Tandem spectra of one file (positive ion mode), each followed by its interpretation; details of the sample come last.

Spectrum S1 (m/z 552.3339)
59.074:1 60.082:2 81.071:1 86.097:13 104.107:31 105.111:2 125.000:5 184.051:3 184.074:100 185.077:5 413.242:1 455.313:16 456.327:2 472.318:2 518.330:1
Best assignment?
Tentatively the lipid LPC 18:2;O2 (C26H50NO9P, [M+H]+). Confidence 0.89. Elutes at 271 s.
Peaks:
455.313: C22H48O7P+ loss of C4H3NO2
184.074: C5H15NO4P+
125.000: C2H6O4P+
104.107: C5H14NO+
86.097: C5H12N+

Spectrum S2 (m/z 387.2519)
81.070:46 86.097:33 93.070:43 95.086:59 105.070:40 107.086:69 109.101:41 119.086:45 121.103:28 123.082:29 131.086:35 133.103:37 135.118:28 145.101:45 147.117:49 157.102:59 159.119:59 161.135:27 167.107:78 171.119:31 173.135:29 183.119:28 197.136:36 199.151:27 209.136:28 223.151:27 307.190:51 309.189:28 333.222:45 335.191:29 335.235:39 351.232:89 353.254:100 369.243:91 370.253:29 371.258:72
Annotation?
Precursor loses H2O to 369.243, 2 H2O to 351.232, 3 H2O to 333.222. By mass alone: 157.102 C12H13+, 147.117 C11H15+, 145.101 C11H13+, 131.086 C10H11+, 119.086 C9H11+, 109.101 C8H13+, 107.086 C8H11+, 105.070 C8H9+, 95.086 C7H11+, 93.070 C7H9+, 86.097 C5H12N+, 81.070 C6H9+. Elutes at 199 s.

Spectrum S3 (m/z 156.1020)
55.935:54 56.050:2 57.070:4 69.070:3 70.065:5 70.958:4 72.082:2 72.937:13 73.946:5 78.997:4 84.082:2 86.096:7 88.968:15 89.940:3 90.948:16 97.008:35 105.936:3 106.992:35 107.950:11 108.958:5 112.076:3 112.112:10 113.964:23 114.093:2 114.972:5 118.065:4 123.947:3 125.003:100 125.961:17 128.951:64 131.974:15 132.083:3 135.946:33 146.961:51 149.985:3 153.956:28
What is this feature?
Ion formula probably C8H14NO2+. Much of the strong signal is not assigned to this ion. Elutes at 76 s.

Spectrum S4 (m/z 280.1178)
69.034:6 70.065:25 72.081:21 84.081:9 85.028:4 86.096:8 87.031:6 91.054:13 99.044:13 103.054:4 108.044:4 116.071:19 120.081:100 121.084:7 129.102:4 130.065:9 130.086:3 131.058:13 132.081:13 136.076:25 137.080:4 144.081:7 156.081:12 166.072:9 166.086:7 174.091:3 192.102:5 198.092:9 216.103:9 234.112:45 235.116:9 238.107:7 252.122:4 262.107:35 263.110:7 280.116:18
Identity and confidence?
Likely metal adduct ion. Confidence 0.55. Elutes at 36 s.

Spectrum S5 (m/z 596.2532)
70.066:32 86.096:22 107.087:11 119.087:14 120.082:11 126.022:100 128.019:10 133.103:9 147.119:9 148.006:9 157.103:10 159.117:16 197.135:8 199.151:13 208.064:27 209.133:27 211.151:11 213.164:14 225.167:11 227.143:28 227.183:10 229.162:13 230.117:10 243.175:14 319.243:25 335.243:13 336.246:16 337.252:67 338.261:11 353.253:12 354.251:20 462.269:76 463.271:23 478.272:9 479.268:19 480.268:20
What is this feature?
[M+H]+ of C26H45NO10S2; a weak lead is 3-Sulfocholyltaurine, CC(CCC(=O)NCCS(=O)(=O)O)C1CCC2C3C(O)CC4CC(OS(=O)(=O)O)CCC4(C)C3CC(O)C12C or something close to it. Confidence 0.52. Elutes at 178 s.
Peaks:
479.268: C23H43O8S+ loss of C3H3NO2S
354.251: C16H36NO7+
338.261: C24H34O+•
337.252: C24H33O+
319.243: C24H31+
243.175: C17H23O+
230.117: C14H16NO2+
229.162: C13H25OS+
227.183: C14H27S+
227.143: C16H19O+
225.167: C14H25S+
213.164: C16H21+
211.151: C13H23S+
209.133: C16H17+
208.064: C7H14NO4S+
199.151: C12H23S+
197.135: C12H21S+
159.117: C12H15+
148.006: C4H6NO3S+
128.019: CH6NO6+
126.022: C2H8NO3S+
107.087: C8H11+
86.096: C5H12N+
70.066: C4H8N+
Chance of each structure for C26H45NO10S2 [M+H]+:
3-Sulfocholyltaurine, CC(CCC(=O)NCCS(=O)(=O)O)C1CCC2C3C(O)CC4CC(OS(=O)(=O)O)CCC4(C)C3CC(O)C12C, p=12%
CC(CCC(=O)NCCS(=O)(=O)O)C1CCC2C3C(OS(=O)(=O)O)CC4CC(O)CCC4(C)C3CC(O)C12C, p=8%
CC(CCC(=O)NCCS(=O)(=O)O)C1CCC2C3C(OS(=O)(=O)O)C(O)C4CC(O)CCC4(C)C3CCC12C, p=3%
not listed, p=77%

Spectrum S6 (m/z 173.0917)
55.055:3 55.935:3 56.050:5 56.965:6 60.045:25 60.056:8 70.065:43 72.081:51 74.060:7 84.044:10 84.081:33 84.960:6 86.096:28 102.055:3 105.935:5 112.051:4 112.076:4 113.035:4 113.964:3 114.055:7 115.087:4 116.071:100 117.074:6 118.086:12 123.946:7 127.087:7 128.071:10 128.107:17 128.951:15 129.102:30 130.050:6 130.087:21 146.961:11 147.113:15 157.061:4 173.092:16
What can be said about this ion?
Likely Glycyl-L-proline, NCC(=O)N1CCCC1C(=O)O or a close isomer (C7H12N2O3, [M+H]+). Confidence 0.82. Elutes at 24 s.
Peaks:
173.092: precursor
157.061: C6H9N2O3+ loss of CH4
130.087: C6H12NO2+ loss of HNCO
130.050: C5H8NO3+ loss of C2H5N
129.102: C6H13N2O+ loss of CO2
128.071: C6H10NO2+ loss of CH3NO
127.087: C6H11N2O+ loss of CH2O2
118.086: C5H12NO2+ loss of C2HNO
116.071: C5H10NO2+ loss of C2H3NO
115.087: C5H11N2O+ loss of C2H2O2
114.055: C5H8NO2+ loss of C2H5NO
86.096: C5H12N+ loss of C2HNO3
84.081: C5H10N+ loss of C2H3NO3
84.044: C4H6NO+ loss of C3H7NO2
74.060: C3H8NO+ loss of C4H5NO2
72.081: C4H10N+ loss of C3H3NO3
70.065: C4H8N+ loss of C3H5NO3
60.045: C2H6NO+ loss of C5H7NO2
56.050: C3H6N+ loss of C4H7NO3
Chance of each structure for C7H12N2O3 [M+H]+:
Glycyl-L-proline, NCC(=O)N1CCCC1C(=O)O, p=82%
not listed, p=18%

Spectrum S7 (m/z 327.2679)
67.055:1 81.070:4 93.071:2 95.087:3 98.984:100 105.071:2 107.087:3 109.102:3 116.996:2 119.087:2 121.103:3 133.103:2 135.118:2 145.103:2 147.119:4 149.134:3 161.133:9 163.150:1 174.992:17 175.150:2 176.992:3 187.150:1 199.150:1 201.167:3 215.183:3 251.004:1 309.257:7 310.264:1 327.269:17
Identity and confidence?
Ion formula C23H35O+; adduct and structure open. This scan alone may not settle the call. Much of the strong signal is not assigned to this ion. Elutes at 280 s.

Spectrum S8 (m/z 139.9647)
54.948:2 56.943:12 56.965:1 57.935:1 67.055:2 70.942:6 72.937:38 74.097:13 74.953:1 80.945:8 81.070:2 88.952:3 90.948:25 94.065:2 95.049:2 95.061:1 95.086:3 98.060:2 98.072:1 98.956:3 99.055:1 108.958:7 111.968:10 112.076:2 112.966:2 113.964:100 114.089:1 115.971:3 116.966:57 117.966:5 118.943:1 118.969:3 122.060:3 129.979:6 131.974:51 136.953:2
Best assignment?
Likely inorganic or metal-containing ion. Confidence 0.80. Elutes at 15 s.

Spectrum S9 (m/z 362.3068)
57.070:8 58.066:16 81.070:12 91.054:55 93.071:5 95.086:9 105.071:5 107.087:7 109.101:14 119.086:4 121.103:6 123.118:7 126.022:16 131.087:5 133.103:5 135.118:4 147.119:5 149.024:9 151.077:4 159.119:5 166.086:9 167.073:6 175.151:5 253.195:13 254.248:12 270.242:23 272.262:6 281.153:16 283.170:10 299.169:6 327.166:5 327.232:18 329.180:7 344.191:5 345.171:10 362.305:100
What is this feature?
Ion formula probably C23H40NO2+. Confidence 0.75. Elutes at 210 s.
Peaks:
362.305: precursor
270.242: C16H32NO2+ loss of C7H8
254.248: C16H32NO+ loss of C7H8O
166.086: C9H12NO2+ loss of C14H28
135.118: C10H15+
119.086: C9H11+
109.101: C8H13+
107.087: C8H11+
105.071: C8H9+
95.086: C7H11+
93.071: C7H9+
91.054: C7H7+
81.070: C6H9+
58.066: C3H8N+
57.070: C4H9+

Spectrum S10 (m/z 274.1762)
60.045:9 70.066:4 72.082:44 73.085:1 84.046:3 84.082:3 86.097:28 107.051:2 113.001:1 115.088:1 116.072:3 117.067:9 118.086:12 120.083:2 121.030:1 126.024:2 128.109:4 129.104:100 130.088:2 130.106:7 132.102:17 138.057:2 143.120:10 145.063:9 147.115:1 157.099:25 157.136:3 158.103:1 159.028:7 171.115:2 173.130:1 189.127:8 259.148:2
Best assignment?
C12H24N3O4+; most likely C12H23N3O4 as [M+H]+. No structure assigned. Much of the strong signal is not assigned to this ion. Elutes at 50 s.

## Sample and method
Sample origin: Mus musculus
MS platform: Q-Exactive
Preparation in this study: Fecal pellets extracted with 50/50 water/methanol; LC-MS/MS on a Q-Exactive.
Setting: On counter
Material: feces
Time: collection 11
Treatment: room air control
Extract: 50/50 water/methanol
Latitude and longitude as deposited: 32.84 N, 117.26 W
Cage: 4
Genotype: LDLR knockout
Medium: high-fat diet
Dose: 8 weeks
Data set: Mouse Fecal Metabolites
Accession: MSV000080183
